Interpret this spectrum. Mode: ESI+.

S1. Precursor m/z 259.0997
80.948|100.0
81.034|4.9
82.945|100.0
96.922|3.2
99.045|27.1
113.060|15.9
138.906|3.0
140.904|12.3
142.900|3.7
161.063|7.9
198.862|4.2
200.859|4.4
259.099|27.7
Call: Low-mass fragments fit 113.060 C6H9O2+, 99.045 C5H7O2+. Formula: undetermined. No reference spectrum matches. Eluted at 0.6 min.

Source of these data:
Source given for the study: environmental samples
Instrument: Q Exactive
Material: seawater dissolved organic matter
Extract: PPL solid-phase extraction
Method: positive mode
Project: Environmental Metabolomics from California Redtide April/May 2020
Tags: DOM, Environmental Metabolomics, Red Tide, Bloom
